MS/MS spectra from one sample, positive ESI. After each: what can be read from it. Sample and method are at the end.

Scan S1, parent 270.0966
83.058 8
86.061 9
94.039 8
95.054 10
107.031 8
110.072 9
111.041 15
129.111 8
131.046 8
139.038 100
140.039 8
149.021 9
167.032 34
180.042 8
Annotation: Best ion formula, uncertain: C12H16NO6+. Elutes at 204 s.
Assigned peaks: 86.061 C4H8NO+; 139.038 C7H7O3+; 167.032 C8H7O4+

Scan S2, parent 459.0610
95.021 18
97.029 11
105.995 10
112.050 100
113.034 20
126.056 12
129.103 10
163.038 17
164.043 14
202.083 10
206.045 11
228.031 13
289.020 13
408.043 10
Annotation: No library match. Candidate ion formulas, none certain: C19H15N4O8S+ (score 0.08, explains 92%). By mass alone: 126.056 C6H8NO2+. Elutes at 207 s.

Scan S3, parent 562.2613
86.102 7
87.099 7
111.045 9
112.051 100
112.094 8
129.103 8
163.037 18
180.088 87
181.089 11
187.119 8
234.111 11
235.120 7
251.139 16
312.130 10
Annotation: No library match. No formula scored well. By mass alone: 129.103 C6H13N2O+. Elutes at 226 s.

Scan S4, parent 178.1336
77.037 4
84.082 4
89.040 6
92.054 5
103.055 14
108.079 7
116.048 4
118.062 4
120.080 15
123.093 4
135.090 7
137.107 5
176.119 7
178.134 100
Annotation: Best ion formula, uncertain: C10H16N3+. Class: Benzene and substituted derivatives. Elutes at 238 s.
Assigned peaks: 84.082 C5H10N+ loss of C5H6N2; 89.040 C7H5+ loss of C3H11N3; 103.055 C8H7+ loss of C2H9N3; 108.079 C7H10N+ loss of C3H6N2; 120.080 C8H10N+ loss of C2H6N2; 123.093 C7H11N2+ loss of C3H5N; 135.090 C8H11N2+ loss of C2H5N; 137.107 C8H13N2+ loss of C2H3N; 178.134 C10H16N3+ precursor

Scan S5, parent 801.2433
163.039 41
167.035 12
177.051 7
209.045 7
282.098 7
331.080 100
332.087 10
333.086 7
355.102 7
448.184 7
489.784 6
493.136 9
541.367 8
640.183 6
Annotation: C35H45O21+; most likely C35H44O21 as [M+H]+. No structure assigned. Elutes at 258 s.
Assigned peaks: 163.039 C9H7O3+; 167.035 C8H7O4+; 209.045 C10H9O5+; 331.080 C17H15O7+; 355.102 C16H19O9+

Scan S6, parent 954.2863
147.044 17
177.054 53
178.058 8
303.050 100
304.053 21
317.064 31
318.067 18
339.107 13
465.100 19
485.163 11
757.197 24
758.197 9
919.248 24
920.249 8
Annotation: Best ion formula, uncertain: C42H52NO24+. Elutes at 293 s.
Assigned peaks: 147.044 C9H7O2+; 177.054 C10H9O3+; 303.050 C15H11O7+; 317.064 C16H13O7+; 318.067 C8H16NO12+; 339.107 C16H19O8+; 919.248 C42H47O23+ loss of H2O + NH3

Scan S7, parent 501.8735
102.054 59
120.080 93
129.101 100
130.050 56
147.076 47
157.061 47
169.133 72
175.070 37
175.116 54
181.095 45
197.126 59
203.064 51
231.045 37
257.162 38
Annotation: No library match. No formula scored well. By mass alone: 102.054 C4H8NO2+. Elutes at 295 s.

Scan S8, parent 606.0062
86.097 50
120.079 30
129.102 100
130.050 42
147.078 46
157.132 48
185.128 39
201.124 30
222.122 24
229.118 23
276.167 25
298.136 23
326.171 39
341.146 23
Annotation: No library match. No formula scored well. By mass alone: 86.097 C5H12N+. Often a marker: 86.097 (leucine or isoleucine immonium); isomers are possible. Elutes at 319 s.

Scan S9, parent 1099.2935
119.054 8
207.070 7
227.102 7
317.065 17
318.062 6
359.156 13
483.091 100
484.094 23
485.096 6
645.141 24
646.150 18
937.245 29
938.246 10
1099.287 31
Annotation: Best ion formula, uncertain: C49H56NaO27+. This ion alone may not settle the call. Elutes at 319 s.
Assigned peaks: 227.102 C13H16NaO2+; 359.156 C13H27O11+; 1099.287 C49H56NaO27+ precursor

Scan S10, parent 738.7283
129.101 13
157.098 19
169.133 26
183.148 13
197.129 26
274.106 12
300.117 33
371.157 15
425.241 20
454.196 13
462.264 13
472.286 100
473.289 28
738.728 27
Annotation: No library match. No formula scored well. Elutes at 326 s.

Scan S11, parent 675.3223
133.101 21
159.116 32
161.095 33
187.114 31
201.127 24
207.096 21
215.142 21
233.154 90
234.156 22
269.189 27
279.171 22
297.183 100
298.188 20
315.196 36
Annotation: Best ion formula, uncertain: C32H51O15+. Elutes at 366 s.
Assigned peaks: 133.101 C10H13+; 159.116 C12H15+; 161.095 C11H13O+; 187.114 C13H15O+; 201.127 C14H17O+; 215.142 C15H19O+; 233.154 C15H21O2+; 269.189 C19H25O+; 279.171 C20H23O+; 297.183 C20H25O2+; 315.196 C20H27O3+

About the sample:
Sample origin: Solanum tuberosum
Acquired on: maXis Impact
Strain: All Blue
Flesh color: Purple
Method: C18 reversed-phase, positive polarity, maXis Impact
Treatment: Microwaved
Material: potato tuber
Study: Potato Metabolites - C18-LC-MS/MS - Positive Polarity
Tags: Potato metabolites
Accession: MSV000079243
